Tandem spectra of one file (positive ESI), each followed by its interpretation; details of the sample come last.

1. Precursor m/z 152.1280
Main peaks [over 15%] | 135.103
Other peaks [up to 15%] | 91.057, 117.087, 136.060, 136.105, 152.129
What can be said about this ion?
Best ion formula, uncertain: C6H18NO3+. This scan alone may not settle the call. Retention 0.9 min.

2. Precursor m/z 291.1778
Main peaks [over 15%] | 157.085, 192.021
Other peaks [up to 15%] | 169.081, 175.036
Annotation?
Formula candidates: C14H27O6+ 0.09. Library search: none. Retention 0.9 min.

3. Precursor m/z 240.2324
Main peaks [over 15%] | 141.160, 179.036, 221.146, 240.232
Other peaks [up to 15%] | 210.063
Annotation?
Best ion formula, uncertain: C15H30NO+. This scan alone may not settle the call. Retention 1.7 min.

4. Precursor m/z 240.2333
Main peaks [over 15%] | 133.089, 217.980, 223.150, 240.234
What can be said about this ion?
Best ion formula, uncertain: C15H30NO+. This scan alone may not settle the call. Retention 1.8 min.

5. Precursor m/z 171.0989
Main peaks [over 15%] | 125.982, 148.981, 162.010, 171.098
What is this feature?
Best ion formula, uncertain: C7H16NaO3+. This scan alone may not settle the call. Retention 1.9 min.

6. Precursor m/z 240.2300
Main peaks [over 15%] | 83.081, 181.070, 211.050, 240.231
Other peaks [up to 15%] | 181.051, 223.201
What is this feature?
Best ion formula, uncertain: C15H30NO+. This scan alone may not settle the call. Retention 1.9 min.

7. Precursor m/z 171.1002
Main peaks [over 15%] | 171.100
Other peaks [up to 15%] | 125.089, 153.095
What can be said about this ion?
Best ion formula, uncertain: C9H15O3+. This scan alone may not settle the call. Retention 2.0 min.

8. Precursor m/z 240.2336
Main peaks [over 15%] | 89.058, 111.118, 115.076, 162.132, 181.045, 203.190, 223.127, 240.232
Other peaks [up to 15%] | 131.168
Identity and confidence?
Best ion formula, uncertain: C15H30NO+. This scan alone may not settle the call. Some main peaks are unassigned, so the spectrum may be mixed. Retention 2.4 min.

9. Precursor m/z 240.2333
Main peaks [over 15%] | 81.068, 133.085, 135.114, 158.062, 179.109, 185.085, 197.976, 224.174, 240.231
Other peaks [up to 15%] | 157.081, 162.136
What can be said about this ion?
Best ion formula, uncertain: C15H30NO+. This scan alone may not settle the call. Some main peaks are unassigned, so the spectrum may be mixed. Retention 2.5 min.

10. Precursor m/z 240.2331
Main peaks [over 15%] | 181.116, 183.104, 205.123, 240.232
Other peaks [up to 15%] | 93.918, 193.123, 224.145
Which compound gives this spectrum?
Best ion formula, uncertain: C15H30NO+. This scan alone may not settle the call. Retention 2.6 min.

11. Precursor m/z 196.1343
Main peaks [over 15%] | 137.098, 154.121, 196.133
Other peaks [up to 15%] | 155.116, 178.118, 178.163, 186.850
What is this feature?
Composition C11H18NO2+; not identified further. Retention 2.8 min.

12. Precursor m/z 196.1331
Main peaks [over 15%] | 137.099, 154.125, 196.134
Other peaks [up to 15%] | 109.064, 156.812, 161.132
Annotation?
Composition C11H18NO2+; not identified further. This scan alone may not settle the call. Retention 2.8 min.

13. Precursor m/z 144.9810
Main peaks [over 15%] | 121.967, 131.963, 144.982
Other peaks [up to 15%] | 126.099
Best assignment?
Best ion formula, uncertain: C2H7ClO3P+. This scan alone may not settle the call. Some main peaks are unassigned, so the spectrum may be mixed. Retention 3.0 min.

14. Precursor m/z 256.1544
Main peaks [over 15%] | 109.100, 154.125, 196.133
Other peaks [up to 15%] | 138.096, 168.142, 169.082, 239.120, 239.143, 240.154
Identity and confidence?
Best ion formula, uncertain: C13H22NO4+. Estimated probability 0.72. Retention 3.2 min.
Peak formulas, by exact mass: 196.133 = C11H18NO2+ loss of C2H4O2; 109.100 = C8H13+
Chance of each structure for C13H21NO4 [M+H]+: CCC(C)(C)C(=O)C(=O)N1CCCC1C(=O)OC, p=0.16; CC(=O)OC1CCC(OC(C)=O)C2CCC1N2C, p=0.11; COC(=O)C1CC(O)C2CCC(C(C)C)C(=O)N12, p=0.09; something else, p=0.64

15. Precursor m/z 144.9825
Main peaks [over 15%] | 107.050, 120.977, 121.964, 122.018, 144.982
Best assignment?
Best ion formula, uncertain: C5H2N2NaS+. Some main peaks are unassigned, so the spectrum may be mixed. Retention 3.3 min.

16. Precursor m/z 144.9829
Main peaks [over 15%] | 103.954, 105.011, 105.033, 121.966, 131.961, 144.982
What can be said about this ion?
Best ion formula, uncertain: C5H2N2NaS+. Some main peaks are unassigned, so the spectrum may be mixed. Retention 3.3 min.

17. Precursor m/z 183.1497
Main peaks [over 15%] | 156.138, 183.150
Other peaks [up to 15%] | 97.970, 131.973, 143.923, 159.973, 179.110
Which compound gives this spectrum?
Likely formula C10H18N2O ([M+H]+, ion C10H19N2O+). Estimated probability 0.88. Retention 3.3 min.
Peak formulas, by exact mass: 183.150 = C10H19N2O+ (precursor); 156.138 = C9H18NO+ loss of HCN

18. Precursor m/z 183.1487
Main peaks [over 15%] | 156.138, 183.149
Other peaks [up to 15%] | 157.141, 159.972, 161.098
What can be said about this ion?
Likely formula C10H18N2O ([M+H]+, ion C10H19N2O+). This scan alone may not settle the call. Estimated probability 0.75. Retention 3.4 min.
Peak formulas, by exact mass: 183.149 = C10H19N2O+ (precursor); 156.138 = C9H18NO+ loss of HCN

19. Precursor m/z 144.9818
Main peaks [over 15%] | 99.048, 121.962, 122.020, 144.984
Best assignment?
Best ion formula, uncertain: C5H2N2NaS+. This scan alone may not settle the call. Some main peaks are unassigned, so the spectrum may be mixed. Retention 3.4 min.

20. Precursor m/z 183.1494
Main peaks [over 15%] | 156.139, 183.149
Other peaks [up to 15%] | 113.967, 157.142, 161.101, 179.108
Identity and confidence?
Composition C10H19N2O+; not identified further. This scan alone may not settle the call. Retention 3.4 min.

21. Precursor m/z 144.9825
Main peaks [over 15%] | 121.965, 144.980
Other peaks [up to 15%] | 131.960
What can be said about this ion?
Best ion formula, uncertain: C5H2N2NaS+. This scan alone may not settle the call. Some main peaks are unassigned, so the spectrum may be mixed. Retention 3.4 min.

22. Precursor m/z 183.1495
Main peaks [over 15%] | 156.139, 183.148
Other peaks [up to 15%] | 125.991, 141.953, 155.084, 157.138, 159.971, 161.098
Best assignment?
Likely formula C10H18N2O ([M+H]+, ion C10H19N2O+). This scan alone may not settle the call. Estimated probability 0.91. Retention 3.4 min.
Peak formulas, by exact mass: 183.148 = C10H19N2O+ (precursor); 156.139 = C9H18NO+ loss of HCN

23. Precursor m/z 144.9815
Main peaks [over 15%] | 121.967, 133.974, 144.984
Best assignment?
Best ion formula, uncertain: C5H2N2NaS+. This scan alone may not settle the call. Retention 3.5 min.

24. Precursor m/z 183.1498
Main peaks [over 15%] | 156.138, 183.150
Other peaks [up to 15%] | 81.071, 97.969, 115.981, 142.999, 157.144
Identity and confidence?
Composition C10H19N2O+; not identified further. This scan alone may not settle the call. Estimated probability 0.94. Retention 3.6 min.
Peak formulas, by exact mass: 183.150 = C10H19N2O+ (precursor); 156.138 = C9H18NO+ loss of HCN

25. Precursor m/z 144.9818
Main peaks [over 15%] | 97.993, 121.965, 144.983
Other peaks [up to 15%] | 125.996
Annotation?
Best ion formula, uncertain: C5H2N2NaS+. This scan alone may not settle the call. Retention 3.6 min.

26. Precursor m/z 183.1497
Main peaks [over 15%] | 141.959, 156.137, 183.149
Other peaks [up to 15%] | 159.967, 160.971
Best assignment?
Composition C10H19N2O+; not identified further. This scan alone may not settle the call. Some main peaks are unassigned, so the spectrum may be mixed. Retention 3.7 min.

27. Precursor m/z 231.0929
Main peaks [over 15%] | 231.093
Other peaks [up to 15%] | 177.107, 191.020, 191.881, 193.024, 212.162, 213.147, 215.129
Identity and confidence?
Best ion formula, uncertain: C13H15N2S+. This scan alone may not settle the call. Retention 3.7 min.

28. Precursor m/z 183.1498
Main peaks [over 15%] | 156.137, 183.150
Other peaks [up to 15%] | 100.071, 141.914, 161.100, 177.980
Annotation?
Likely formula C10H18N2O ([M+H]+, ion C10H19N2O+). Estimated probability 0.84. Retention 3.7 min.
Peak formulas, by exact mass: 183.150 = C10H19N2O+ (precursor); 156.137 = C9H18NO+ loss of HCN

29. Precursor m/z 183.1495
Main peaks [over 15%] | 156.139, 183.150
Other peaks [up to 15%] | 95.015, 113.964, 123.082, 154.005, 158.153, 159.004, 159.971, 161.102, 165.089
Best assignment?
Likely formula C10H18N2O ([M+H]+, ion C10H19N2O+). Estimated probability 0.86. Retention 3.8 min.
Peak formulas, by exact mass: 183.150 = C10H19N2O+ (precursor); 156.139 = C9H18NO+ loss of HCN

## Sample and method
Organism: Homo sapiens
Mass spectrometer: maXis
Preparation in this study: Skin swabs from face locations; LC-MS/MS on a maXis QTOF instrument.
Run type: standard
Material: Colgate facial cleanser product, diluted 1 to 10
Study: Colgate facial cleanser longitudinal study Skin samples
